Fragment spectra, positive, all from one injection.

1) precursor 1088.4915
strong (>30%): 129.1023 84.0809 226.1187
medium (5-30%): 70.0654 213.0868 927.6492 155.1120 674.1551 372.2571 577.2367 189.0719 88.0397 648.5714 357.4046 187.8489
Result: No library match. No formula scored well. Low-mass fragments fit 129.1023 C6H13N2O+, 88.0397 C3H6NO2+, 84.0809 C5H10N+, 70.0654 C4H8N+. Possible markers: 84.0809 (lysine or pipecolate immonium), 70.0654 (proline immonium). RT = 2.8 min

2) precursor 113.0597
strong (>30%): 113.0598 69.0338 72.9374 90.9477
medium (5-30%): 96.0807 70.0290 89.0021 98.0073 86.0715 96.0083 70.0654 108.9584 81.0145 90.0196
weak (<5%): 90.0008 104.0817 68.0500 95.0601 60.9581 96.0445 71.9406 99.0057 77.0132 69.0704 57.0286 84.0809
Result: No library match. No formula scored well. Low-mass fragments fit 70.0290 C3H4NO+, 69.0338 C4H5O+. RT = 2.9 min

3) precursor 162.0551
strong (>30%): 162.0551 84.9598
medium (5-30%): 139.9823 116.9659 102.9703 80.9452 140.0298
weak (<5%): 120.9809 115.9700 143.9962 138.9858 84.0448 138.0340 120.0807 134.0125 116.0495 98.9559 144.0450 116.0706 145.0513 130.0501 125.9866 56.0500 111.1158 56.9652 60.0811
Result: Probably not a sample metabolite as such: magnesium adduct ion, MgC3H12N3OS+. (p = 0.56). RT = 2.7 min

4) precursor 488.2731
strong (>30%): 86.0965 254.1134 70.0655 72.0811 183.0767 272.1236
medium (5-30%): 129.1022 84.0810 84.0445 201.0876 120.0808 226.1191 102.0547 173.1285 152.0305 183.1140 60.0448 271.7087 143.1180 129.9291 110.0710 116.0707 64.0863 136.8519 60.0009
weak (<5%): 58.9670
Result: Tentative composition C21H38N5O8+. This scan alone may not settle the call. (p = 0.59). RT = 2.6 min.
Assigned peaks: 272.1236 C11H18N3O5+; 254.1134 C11H16N3O4+; 226.1191 C10H16N3O3+; 201.0876 C8H13N2O4+; 183.0767 C8H11N2O3+; 173.1285 C8H17N2O2+; 143.1180 C7H15N2O+; 129.1022 C6H13N2O+; 120.0808 C8H10N+; 116.0707 C5H10NO2+; 110.0710 C5H8N3+; 102.0547 C4H8NO2+; 86.0965 C5H12N+; 84.0810 C5H10N+; 84.0445 C4H6NO+; 72.0811 C4H10N+; 70.0655 C4H8N+; 60.0448 C2H6NO+

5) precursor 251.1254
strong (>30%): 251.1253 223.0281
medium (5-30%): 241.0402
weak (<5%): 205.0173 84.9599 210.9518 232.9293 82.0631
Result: Tentative composition C12H20NaO4+. RT = 2.7 min

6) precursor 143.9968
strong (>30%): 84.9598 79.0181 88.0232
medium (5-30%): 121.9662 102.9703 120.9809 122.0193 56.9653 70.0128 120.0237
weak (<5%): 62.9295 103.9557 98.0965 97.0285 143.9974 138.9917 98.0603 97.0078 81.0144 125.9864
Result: Likely inorganic or metal-containing ion. This scan alone may not settle the call. (p = 0.78). RT = 2.9 min

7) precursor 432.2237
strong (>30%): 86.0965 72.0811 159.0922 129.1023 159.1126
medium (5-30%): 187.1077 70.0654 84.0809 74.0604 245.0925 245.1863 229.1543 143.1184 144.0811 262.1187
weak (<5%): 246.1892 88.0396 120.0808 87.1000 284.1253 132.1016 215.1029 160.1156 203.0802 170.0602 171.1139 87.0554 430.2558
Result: Tentative composition C21H30N5O5+. The call may need more than this one scan. (p = 0.64). RT = 3.0 min.
Assigned peaks: 262.1187 C13H16N3O3+ loss of C8H14N2O2; 245.1863 C12H25N2O3+ loss of C9H5N3O2; 245.0925 C13H13N2O3+ loss of C8H17N3O2; 229.1543 C11H21N2O3+; 187.1077 C8H15N2O3+; 159.1126 C7H15N2O2+; 159.0922 C10H11N2+; 144.0811 C10H10N+; 143.1184 C7H15N2O+; 129.1023 C6H13N2O+; 88.0396 C3H6NO2+; 86.0965 C5H12N+; 84.0809 C5H10N+; 74.0604 C3H8NO+; 72.0811 C4H10N+; 70.0654 C4H8N+

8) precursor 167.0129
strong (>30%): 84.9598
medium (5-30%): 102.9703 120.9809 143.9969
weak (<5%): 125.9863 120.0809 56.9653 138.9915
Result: Likely inorganic or metal-containing ion. (p = 0.80). RT = 2.9 min

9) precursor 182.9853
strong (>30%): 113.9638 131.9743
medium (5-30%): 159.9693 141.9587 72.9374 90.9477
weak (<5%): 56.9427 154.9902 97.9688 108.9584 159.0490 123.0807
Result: Likely inorganic or metal-containing ion. (p = 0.80). RT = 2.7 min

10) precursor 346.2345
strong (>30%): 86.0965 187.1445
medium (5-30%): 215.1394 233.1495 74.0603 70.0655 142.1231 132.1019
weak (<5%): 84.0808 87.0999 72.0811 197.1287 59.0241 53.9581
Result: Tentatively Thr-Leu-Ile, CCC(C)C(NC(=O)C(CC(C)C)NC(=O)C(N)C(C)O)C(=O)O or a related isomer (C16H31N3O5, [M+H]+). Likely class: Polypeptides. (p = 0.52). RT = 2.7 min.
Assigned peaks: 233.1495 C10H21N2O4+ loss of C6H11NO; 215.1394 C10H19N2O3+ loss of C6H13NO2; 197.1287 C10H17N2O2+ loss of C6H15NO3; 187.1445 C9H19N2O2+ loss of C7H13NO3; 142.1231 C8H16NO+; 132.1019 C6H14NO2+; 86.0965 C5H12N+; 84.0808 C5H10N+; 74.0603 C3H8NO+; 72.0811 C4H10N+; 70.0655 C4H8N+
Candidates for C16H31N3O5 [M+H]+, with the chance of each: 0.13 Thr-Ile-Ile, CCC(C)C(NC(=O)C(NC(=O)C(N)C(C)O)C(C)CC)C(=O)O; 0.07 Thr-Ile-Leu, CCC(C)C(NC(=O)C(N)C(C)O)C(=O)NC(CC(C)C)C(=O)O; 0.05 Thr-Leu-Ile, CCC(C)C(NC(=O)C(CC(C)C)NC(=O)C(N)C(C)O)C(=O)O; 0.75 other

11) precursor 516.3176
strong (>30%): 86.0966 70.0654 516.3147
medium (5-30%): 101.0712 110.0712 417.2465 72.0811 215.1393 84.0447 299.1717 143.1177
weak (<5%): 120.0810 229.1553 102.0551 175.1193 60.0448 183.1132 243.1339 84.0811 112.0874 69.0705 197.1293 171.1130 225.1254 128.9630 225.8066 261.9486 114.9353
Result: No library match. Ranked ion formulas (unconfirmed): C27H42N5O5+ 0.14. Low-mass fragments fit 143.1177 C7H15N2O+, 110.0712 C5H8N3+, 101.0712 C4H9N2O+, 86.0966 C5H12N+, 84.0447 C4H6NO+, 72.0811 C4H10N+, 70.0654 C4H8N+. Possible markers: 86.0966 (leucine or isoleucine immonium), 70.0654 (proline immonium). RT = 2.7 min

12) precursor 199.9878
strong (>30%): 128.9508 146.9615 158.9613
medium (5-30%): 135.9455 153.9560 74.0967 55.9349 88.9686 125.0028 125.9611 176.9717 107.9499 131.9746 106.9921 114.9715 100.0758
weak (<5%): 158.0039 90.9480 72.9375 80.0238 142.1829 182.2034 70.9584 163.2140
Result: Likely inorganic or metal-containing ion. (p = 0.80). RT = 3.0 min

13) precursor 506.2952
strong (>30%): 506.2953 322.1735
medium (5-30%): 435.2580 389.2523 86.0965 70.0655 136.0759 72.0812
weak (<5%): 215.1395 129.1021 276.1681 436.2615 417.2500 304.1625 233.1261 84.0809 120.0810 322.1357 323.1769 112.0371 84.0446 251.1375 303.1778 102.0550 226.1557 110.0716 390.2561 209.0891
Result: Tentative composition C23H41N5NaO6+. (p = 0.65). RT = 2.8 min.
Assigned peaks: 506.2953 precursor; 435.2580 C20H36N4NaO5+ loss of C3H5NO; 417.2500 C22H33N4O4+ loss of CH8NNaO2; 389.2523 C19H34N4NaO3+ loss of C4H7NO3; 276.1681 C13H23N3NaO2+; 233.1261 C11H18N2NaO2+; 215.1395 C10H19N2O3+; 136.0759 C8H10NO+; 129.1021 C6H13N2O+; 120.0810 C8H10N+; 112.0371 C3H7NNaO2+; 86.0965 C5H12N+; 84.0809 C5H10N+; 72.0812 C4H10N+; 70.0655 C4H8N+
Candidates for C23H41N5O6 [M+Na]+, with the chance of each: 0.04 CC(C)CC(N)C(=O)N1CCCC1C(=O)NC(C)C(=O)NC(CC(C)C)C(=O)NC(C)C(=O)O (in silico); 0.03 CCC(C)C(N)C(=O)N1CCCC1C(=O)NC(C)C(=O)NC(C(=O)NC(C)C(=O)O)C(C)CC (in silico); 0.03 CCC(C)C(NC(=O)C(C)NC(=O)C1CCCN1C(=O)C(N)CC(C)C)C(=O)NC(C)C(=O)O (in silico); 0.90 other

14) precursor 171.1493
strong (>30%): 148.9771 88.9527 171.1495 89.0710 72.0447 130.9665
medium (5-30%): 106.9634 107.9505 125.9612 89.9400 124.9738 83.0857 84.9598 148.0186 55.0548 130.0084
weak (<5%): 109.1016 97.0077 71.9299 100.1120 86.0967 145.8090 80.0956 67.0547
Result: Ion C9H19N2O+, likely [M+H]+ of C9H18N2O; structure open. Some main peaks are unassigned, so the spectrum may be mixed. RT = 2.9 min

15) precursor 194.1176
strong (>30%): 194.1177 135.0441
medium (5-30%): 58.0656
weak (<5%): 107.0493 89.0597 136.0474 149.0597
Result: Tentatively (4-carboxyphenyl)methyl-trimethylazanium, C[N+](C)(C)Cc1ccc(C(=O)O)cc1 (C11H16NO2, [M]+). (p = 0.58). RT = 3.0 min.
Assigned peaks: 194.1177 precursor; 135.0441 C8H7O2+ loss of C3H9N; 58.0656 C3H8N+ loss of C8H8O2
Candidates for C11H16NO2 [M]+, with the chance of each: 0.58 (4-carboxyphenyl)methyl-trimethylazanium, C[N+](C)(C)Cc1ccc(C(=O)O)cc1; 0.06 (3-carboxyphenyl)methyl-trimethylazanium, C[N+](C)(C)Cc1cccc(C(=O)O)c1; 0.36 other

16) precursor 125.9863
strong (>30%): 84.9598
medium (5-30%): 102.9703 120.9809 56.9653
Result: Probably not a sample metabolite as such: calcium adduct ion, CaC3H4NO2+. (p = 0.65). RT = 2.8 min

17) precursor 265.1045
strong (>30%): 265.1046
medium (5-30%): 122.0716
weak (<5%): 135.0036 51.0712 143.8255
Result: The ion is C12H18NaO5+. Another ion of the same compound would help confirm this. RT = 2.7 min

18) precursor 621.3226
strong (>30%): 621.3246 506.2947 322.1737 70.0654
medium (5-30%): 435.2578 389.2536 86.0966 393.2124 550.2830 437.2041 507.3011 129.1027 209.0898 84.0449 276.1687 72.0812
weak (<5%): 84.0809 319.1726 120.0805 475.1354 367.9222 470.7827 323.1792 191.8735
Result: Ion C27H46N6NaO9+, likely [M+Na]+ of C27H46N6O9; structure open. (p = 0.87). RT = 3.0 min.
Assigned peaks: 621.3246 precursor; 506.2947 C23H41N5NaO6+ loss of C4H5NO3; 437.2041 C20H29N4O7+ loss of C7H17N2NaO2; 322.1737 C14H25N3NaO4+; 276.1687 C13H23N3NaO2+; 209.0898 C8H14N2NaO3+; 129.1027 C6H13N2O+; 120.0805 C8H10N+; 86.0966 C5H12N+; 84.0809 C5H10N+; 84.0449 C4H6NO+; 72.0812 C4H10N+; 70.0654 C4H8N+

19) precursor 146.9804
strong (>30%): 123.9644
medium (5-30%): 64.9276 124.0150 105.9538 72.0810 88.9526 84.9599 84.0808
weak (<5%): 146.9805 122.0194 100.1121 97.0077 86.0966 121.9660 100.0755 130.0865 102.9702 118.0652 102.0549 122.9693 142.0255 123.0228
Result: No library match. No formula scored well. RT = 2.7 min
